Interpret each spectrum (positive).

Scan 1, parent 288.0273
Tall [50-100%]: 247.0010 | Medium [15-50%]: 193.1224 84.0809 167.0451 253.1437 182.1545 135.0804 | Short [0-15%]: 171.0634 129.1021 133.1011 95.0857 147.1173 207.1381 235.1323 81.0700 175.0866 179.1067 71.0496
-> By mass alone: 135.0804 C9H11O+, 84.0809 C5H10N+, 81.0700 C6H9+, 71.0496 C4H7O+. Commonly read as 84.0809 (lysine or pipecolate immonium), though other structures fit. No formula scored well. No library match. Observed at 160 s.

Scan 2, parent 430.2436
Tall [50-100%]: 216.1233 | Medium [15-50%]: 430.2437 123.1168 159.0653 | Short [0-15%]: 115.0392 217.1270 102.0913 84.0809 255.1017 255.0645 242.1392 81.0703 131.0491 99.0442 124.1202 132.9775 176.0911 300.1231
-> [M+H]+ of C21H35NO8, probably COC(=O)CCC(=O)OCCN1C(C)(C)CC(OC(=O)CCC(=O)OC)CC1(C)C. Observed at 153 s.
Fragment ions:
- 84.0809 C5H10N+ tetrahydropyridinium (piperidine type)
- 102.0913 C5H12NO+
- 115.0392 C5H7O3+
- 123.1168 C9H15+
- 159.0653 C7H11O4+
- 216.1233 C10H18NO4+
- 430.2437 C21H36NO8+ precursor
Ranked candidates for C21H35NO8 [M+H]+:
- COC(=O)CCC(=O)OCCN1C(C)(C)CC(OC(=O)CCC(=O)OC)CC1(C)C: 78%
- none of these: 22%

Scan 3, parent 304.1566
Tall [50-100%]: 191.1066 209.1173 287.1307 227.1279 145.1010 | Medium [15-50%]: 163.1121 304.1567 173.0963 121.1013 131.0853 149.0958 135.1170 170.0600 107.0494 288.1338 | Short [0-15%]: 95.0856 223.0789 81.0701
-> Mass differences fit NH3 to 287.1307. Ranked ion formulas (unconfirmed): C14H26NO4S+ (score 0.68, explains 86%). If C14H26NO4S+: fragment formulas: 287.1307 C14H23O4S+, 227.1279 C12H19O4+, 223.0789 C12H15O2S+, 209.1173 C12H17O3+, 191.1066 C12H15O2+, 173.0963 C12H13O+, 163.1121 C11H15O+, 149.0958 C10H13O+, 145.1010 C11H13+, 135.1170 C10H15+, 131.0853 C10H11+, 121.1013 C9H13+, 107.0494 C7H7O+, 95.0856 C7H11+, 81.0701 C6H9+. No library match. Observed at 159 s.

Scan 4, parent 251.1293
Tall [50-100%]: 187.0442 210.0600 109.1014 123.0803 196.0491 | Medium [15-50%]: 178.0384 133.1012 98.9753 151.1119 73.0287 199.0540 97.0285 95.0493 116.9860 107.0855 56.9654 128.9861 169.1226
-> Tentative composition C14H19O4+. Some main peaks are unassigned, so the spectrum may be mixed. Observed at 154 s.

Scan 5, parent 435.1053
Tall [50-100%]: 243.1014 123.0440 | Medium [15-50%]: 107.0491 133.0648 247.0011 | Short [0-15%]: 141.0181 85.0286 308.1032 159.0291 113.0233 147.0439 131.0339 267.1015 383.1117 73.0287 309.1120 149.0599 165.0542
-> By mass alone: 123.0440 C7H7O2+, 113.0233 C5H5O3+, 107.0491 C7H7O+, 85.0286 C4H5O2+. Ranked ion formulas (unconfirmed): C22H20NaO8+ (score 0.36, explains 100%). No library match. Observed at 162 s.

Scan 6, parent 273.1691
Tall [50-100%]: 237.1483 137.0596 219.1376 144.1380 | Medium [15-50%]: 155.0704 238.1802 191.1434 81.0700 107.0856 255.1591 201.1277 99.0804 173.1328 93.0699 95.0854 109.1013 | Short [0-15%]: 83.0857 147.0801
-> Tentative composition C14H25O5+. Observed at 158 s.
Fragment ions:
- 81.0700 C6H9+ (loss of C8H16O5)
- 83.0857 C6H11+ (loss of C8H14O5)
- 93.0699 C7H9+ (loss of C7H16O5)
- 95.0854 C7H11+ (loss of C7H14O5)
- 99.0804 C6H11O+ (loss of C8H14O4)
- 107.0856 C8H11+ (loss of C6H14O5)
- 109.1013 C8H13+ (loss of C6H12O5)
- 137.0596 C8H9O2+ (loss of C6H16O3)
- 147.0801 C10H11O+ (loss of C4H14O4)
- 155.0704 C8H11O3+ (loss of C6H14O2)
- 173.1328 C13H17+ (loss of CH8O5)
- 191.1434 C13H19O+ (loss of CH6O4)
- 201.1277 C14H17O+ (loss of H8O4)
- 219.1376 C14H19O2+ (loss of 3 H2O)
- 237.1483 C14H21O3+ (loss of 2 H2O)
- 255.1591 C14H23O4+ (loss of H2O)

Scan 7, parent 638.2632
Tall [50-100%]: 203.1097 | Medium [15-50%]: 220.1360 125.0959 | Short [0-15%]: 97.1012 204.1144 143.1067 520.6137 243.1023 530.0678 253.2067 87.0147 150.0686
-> By mass alone: 143.1067 C8H15O2+, 97.1012 C7H13+. Ranked ion formulas (unconfirmed): C31H44NO11S+ (score 0.16, explains 77%). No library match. Observed at 164 s.

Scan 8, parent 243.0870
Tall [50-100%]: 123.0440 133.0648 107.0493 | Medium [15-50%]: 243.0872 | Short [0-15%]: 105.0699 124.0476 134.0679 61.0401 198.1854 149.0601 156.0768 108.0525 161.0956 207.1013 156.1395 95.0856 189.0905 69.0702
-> C11H15O6+; most likely C11H14O6 as [M+H]+. No structure assigned. Observed at 162 s.
Fragment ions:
- 105.0699 C8H9+ (loss of C3H6O6)
- 107.0493 C7H7O+ (loss of C4H8O5)
- 123.0440 C7H7O2+ (loss of C4H8O4)
- 133.0648 C9H9O+ (loss of C2H6O5)
- 149.0601 C9H9O2+ (loss of C2H6O4)
- 243.0872 C11H15O6+ precursor
Ranked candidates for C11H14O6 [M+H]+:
- 2-(2,4-dihydroxyphenyl)-5-(hydroxymethyl)oxolane-3,4-diol, OCC1OC(c2ccc(O)cc2O)C(O)C1O: 29%
- 2-(2,5-dihydroxyphenyl)-5-(hydroxymethyl)oxolane-3,4-diol, OCC1OC(c2cc(O)ccc2O)C(O)C1O: 6%
- none of these: 65%

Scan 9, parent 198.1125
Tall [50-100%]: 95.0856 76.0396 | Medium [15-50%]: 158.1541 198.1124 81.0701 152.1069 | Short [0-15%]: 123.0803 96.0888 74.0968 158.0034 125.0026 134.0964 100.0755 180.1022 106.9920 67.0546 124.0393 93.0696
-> C10H16NO3+; most likely C10H15NO3 as [M+H]+. No structure assigned. Class: Carboxylic acids and derivatives. Observed at 155 s.
Fragment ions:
- 74.0968 C4H12N+ (loss of C6H4O3)
- 76.0396 C2H6NO2+ (loss of C8H10O)
- 81.0701 C6H9+ (loss of C4H7NO3)
- 95.0856 C7H11+ (loss of C3H5NO3)
- 123.0803 C8H11O+ (loss of C2H5NO2)
- 134.0964 C9H12N+ (loss of CH2O2 + H2O)
- 152.1069 C9H14NO+ (loss of CH2O2)
- 198.1124 C10H16NO3+ precursor

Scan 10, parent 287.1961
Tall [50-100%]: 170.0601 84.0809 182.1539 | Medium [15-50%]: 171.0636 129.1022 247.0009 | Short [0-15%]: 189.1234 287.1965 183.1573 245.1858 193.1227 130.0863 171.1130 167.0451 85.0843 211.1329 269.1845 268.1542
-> C14H27N2O4+; most likely C14H26N2O4 as [M+H]+. No structure assigned. Observed at 158 s.
Fragment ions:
- 84.0809 C5H10N+
- 129.1022 C6H13N2O+ (loss of C8H14O3)
- 130.0863 C6H12NO2+ (loss of C8H15NO2)
- 182.1539 C11H20NO+ (loss of C3H7NO3)
- 189.1234 C8H17N2O3+ (loss of C6H10O)
- 193.1227 C12H17O2+ (loss of C2H10N2O2)
- 245.1858 C12H25N2O3+ (loss of C2H2O)
- 287.1965 C14H27N2O4+ precursor
Ranked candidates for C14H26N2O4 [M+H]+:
- CCCCCC(=O)NCCCCC(NC(C)=O)C(=O)O (in silico): 17%
- none of these: 83%

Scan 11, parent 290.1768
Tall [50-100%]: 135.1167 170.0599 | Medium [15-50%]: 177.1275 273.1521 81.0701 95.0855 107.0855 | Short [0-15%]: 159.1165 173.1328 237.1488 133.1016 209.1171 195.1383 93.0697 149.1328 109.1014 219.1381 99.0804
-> By mass alone: 173.1328 C13H17+, 149.1328 C11H17+, 135.1167 C10H15+, 133.1016 C10H13+, 109.1014 C8H13+, 107.0855 C8H11+, 99.0804 C6H11O+, 95.0855 C7H11+, 93.0697 C7H9+, 81.0701 C6H9+. No formula scored well. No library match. Observed at 158 s.

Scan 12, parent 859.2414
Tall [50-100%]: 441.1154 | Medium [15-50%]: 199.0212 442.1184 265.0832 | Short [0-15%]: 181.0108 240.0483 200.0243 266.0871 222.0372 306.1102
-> Tentative composition C42H44NaO18+. Observed at 164 s.
Fragment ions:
- 181.0108 C6H6NaO5+
- 199.0212 C6H8NaO6+
- 265.0832 C15H14NaO3+
- 441.1154 C21H22NaO9+

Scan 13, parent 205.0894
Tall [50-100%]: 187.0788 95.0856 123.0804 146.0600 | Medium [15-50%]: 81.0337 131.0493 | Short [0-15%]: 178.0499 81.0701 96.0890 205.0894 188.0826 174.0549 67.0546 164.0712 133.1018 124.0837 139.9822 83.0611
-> Tentative composition C9H17O3S+. This spectrum alone may not be enough to confirm it. Observed at 158 s.
Fragment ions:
- 67.0546 C5H7+ (loss of C4H10O3S)
- 81.0337 C5H5O+ (loss of C4H12O2S)
- 81.0701 C6H9+ (loss of C3H8O3S)
- 95.0856 C7H11+ (loss of C2H6O3S)
- 123.0804 C8H11O+ (loss of CH6O2S)
- 187.0788 C9H15O2S+ (loss of H2O)
- 205.0894 C9H17O3S+ precursor

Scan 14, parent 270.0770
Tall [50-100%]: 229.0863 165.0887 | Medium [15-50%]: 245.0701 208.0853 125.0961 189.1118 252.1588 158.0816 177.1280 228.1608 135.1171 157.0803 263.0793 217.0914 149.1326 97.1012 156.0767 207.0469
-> By mass alone: 156.0767 C6H10N3O2+. No formula scored well. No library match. Observed at 160 s.

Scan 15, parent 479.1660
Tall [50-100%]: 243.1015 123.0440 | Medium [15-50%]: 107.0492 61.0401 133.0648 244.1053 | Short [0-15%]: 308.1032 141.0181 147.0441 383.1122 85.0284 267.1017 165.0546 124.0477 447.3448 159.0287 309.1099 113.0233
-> Ranked ion formulas (unconfirmed): C22H27N2O10+ (score 0.57, explains 95%). If C22H27N2O10+: peaks explained: 383.1122 C21H19O7+, 267.1017 C17H15O3+, 243.1015 C15H15O3+, 165.0546 C9H9O3+, 147.0441 C9H7O2+, 141.0181 C6H5O4+, 133.0648 C9H9O+, 123.0440 C7H7O2+, 107.0492 C7H7O+, 85.0284 C4H5O2+. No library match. Observed at 165 s.

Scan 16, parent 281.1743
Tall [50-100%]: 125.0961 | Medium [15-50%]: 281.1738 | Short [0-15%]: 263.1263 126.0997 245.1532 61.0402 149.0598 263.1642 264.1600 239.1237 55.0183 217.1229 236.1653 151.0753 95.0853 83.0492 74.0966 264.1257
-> Tentative composition C16H25O4+. Observed at 161 s.
Fragment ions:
- 125.0961 C8H13O+ (loss of C8H12O3)
- 149.0598 C9H9O2+ (loss of C7H16O2)
- 245.1532 C16H21O2+ (loss of 2 H2O)
- 263.1642 C16H23O3+ (loss of H2O)
- 281.1738 C16H25O4+ precursor

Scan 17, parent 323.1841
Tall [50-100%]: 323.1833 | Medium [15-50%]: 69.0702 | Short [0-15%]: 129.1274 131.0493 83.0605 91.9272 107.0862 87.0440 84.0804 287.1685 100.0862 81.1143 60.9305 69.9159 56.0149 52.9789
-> By mass alone: 129.1274 C8H17O+, 107.0862 C8H11+, 100.0862 C4H10N3+, 87.0440 C4H7O2+, 84.0804 C5H10N+, 83.0605 C4H7N2+, 69.0702 C5H9+. Commonly read as 84.0804 (lysine or pipecolate immonium), though other structures fit. No formula scored well. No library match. Observed at 153 s.

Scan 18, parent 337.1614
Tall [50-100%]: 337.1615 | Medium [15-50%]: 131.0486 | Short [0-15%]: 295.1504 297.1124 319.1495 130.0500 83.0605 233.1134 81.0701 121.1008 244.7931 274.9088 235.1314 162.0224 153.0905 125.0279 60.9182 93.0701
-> Mass differences fit C2H2O to 295.1504. By mass alone: 130.0500 C5H8NO3+, 121.1008 C9H13+, 93.0701 C7H9+, 83.0605 C4H7N2+, 81.0701 C6H9+. No formula scored well. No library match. Observed at 152 s.

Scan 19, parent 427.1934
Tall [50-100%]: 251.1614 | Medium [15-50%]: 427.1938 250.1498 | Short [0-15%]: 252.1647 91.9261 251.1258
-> Tentative composition C19H32NaO9+. Observed at 156 s.
Fragment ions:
- 251.1258 C12H20NaO4+ (loss of C7H12O5)
- 251.1614 C13H24NaO3+ (loss of C6H8O6)
- 427.1938 C19H32NaO9+ precursor

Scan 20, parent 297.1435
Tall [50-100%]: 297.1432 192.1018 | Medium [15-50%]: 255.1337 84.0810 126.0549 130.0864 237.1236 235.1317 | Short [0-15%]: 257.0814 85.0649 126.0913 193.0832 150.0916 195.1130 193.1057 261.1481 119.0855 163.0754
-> C14H21N2O5+; most likely C14H20N2O5 as [M+H]+. No structure assigned. A better scan would help confirm this. Observed at 162 s.
Fragment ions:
- 84.0810 C5H10N+
- 85.0649 C5H9O+
- 119.0855 C9H11+ (loss of C5H10N2O5)
- 126.0549 C6H8NO2+ (loss of C8H13NO3)
- 126.0913 C7H12NO+ (loss of C7H9NO4)
- 130.0864 C6H12NO2+ (loss of C8H9NO3)
- 150.0916 C9H12NO+ (loss of C5H9NO4)
- 163.0754 C10H11O2+ (loss of C4H10N2O3)
- 192.1018 C11H14NO2+ (loss of C3H7NO3)
- 195.1130 C10H15N2O2+ (loss of C4H6O3)
- 237.1236 C12H17N2O3+ (loss of C2H4O2)
- 255.1337 C12H19N2O4+ (loss of C2H2O)
- 297.1432 C14H21N2O5+ precursor
Ranked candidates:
- CC(=O)NC(CCCCn1ccc(=O)c(O)c1C)C(=O)O as [M+H]+ (in silico): 5%
- CC(=O)NC(CCCC[n+]1cc(O)cc(CO)c1)C(=O)O as [M]+: 4%
- CC(=O)NC(CCCCn1cc(O)c(=O)cc1C)C(=O)O as [M+H]+ (in silico): 4%
- none of these: 87%

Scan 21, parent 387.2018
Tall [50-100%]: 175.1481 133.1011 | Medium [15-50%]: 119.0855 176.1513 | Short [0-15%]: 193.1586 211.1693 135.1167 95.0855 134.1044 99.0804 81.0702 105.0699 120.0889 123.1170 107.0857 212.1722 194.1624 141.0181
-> C19H31O8+; most likely C19H30O8 as [M+H]+. No structure assigned. Observed at 164 s.
Fragment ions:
- 81.0702 C6H9+
- 95.0855 C7H11+
- 99.0804 C6H11O+
- 119.0855 C9H11+
- 133.1011 C10H13+
- 135.1167 C10H15+
- 175.1481 C13H19+
- 193.1586 C13H21O+ (loss of C6H10O7)
- 211.1693 C13H23O2+ (loss of C6H8O6)

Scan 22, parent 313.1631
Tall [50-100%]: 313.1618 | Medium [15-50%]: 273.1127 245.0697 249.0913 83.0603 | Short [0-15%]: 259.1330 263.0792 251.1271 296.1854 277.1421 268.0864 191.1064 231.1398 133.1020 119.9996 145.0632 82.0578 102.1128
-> Mass differences fit 2 H2O to 277.1421. By mass alone: 83.0603 C4H7N2+. No formula scored well. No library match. Observed at 161 s.

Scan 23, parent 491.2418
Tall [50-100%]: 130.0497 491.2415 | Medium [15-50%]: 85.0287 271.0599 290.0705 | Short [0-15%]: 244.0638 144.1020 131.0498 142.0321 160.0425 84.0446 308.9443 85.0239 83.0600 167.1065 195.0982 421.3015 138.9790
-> By mass alone: 144.1020 C7H14NO2+, 130.0497 C5H8NO3+, 85.0287 C4H5O2+, 84.0446 C4H6NO+, 83.0600 C4H7N2+. Ranked ion formulas (unconfirmed): C22H39N2O8S+ (score 0.10, explains 81%). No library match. Observed at 154 s.

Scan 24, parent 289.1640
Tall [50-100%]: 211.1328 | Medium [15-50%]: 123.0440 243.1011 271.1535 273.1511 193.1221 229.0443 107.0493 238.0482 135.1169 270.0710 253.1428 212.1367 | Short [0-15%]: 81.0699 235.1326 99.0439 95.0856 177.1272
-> Tentative composition C14H25O6+. Observed at 163 s.
Fragment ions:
- 81.0699 C6H9+
- 95.0856 C7H11+ (loss of C7H14O6)
- 99.0439 C5H7O2+ (loss of C9H18O4)
- 107.0493 C7H7O+ (loss of C7H18O5)
- 123.0440 C7H7O2+ (loss of C7H18O4)
- 135.1169 C10H15+ (loss of C4H10O6)
- 177.1272 C12H17O+ (loss of C2H8O5)
- 193.1221 C12H17O2+ (loss of C2H8O4)
- 211.1328 C12H19O3+ (loss of C2H6O3)
- 235.1326 C14H19O3+ (loss of 3 H2O)
- 253.1428 C14H21O4+ (loss of 2 H2O)
- 271.1535 C14H23O5+ (loss of H2O)

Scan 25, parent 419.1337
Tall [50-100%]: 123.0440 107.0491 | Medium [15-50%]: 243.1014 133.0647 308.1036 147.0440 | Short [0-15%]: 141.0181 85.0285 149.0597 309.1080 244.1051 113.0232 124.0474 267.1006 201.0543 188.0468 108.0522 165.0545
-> C21H23O9+; most likely C21H22O9 as [M+H]+. No structure assigned. Observed at 164 s.
Fragment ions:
- 85.0285 C4H5O2+
- 107.0491 C7H7O+
- 113.0232 C5H5O3+
- 123.0440 C7H7O2+
- 133.0647 C9H9O+
- 141.0181 C6H5O4+
- 147.0440 C9H7O2+
- 149.0597 C9H9O2+
- 165.0545 C9H9O3+
- 201.0543 C12H9O3+
- 243.1014 C15H15O3+ (loss of C6H8O6)
- 267.1006 C17H15O3+ (loss of C4H8O6)
- 308.1036 C19H16O4+•
Ranked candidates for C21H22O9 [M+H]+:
- Equol 7-O-glucuronide, O=C(O)C1OC(Oc2ccc3c(c2)OCC(c2ccc(O)cc2)C3)C(O)C(O)C1O: 48%
- Equol 4'-O-glucuronide, O=C(O)C1OC(Oc2ccc(C3COc4cc(O)ccc4C3)cc2)C(O)C(O)C1O: 11%
- none of these: 41%

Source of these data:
Source: Rattus norvegicus
Instrument: Q Exactive
Preparation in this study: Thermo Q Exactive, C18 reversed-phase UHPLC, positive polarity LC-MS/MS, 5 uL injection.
Material: urine
Method: C18 RP-UHPLC, Q Exactive, positive mode
Keywords: Urine, Plasma, metabolomics
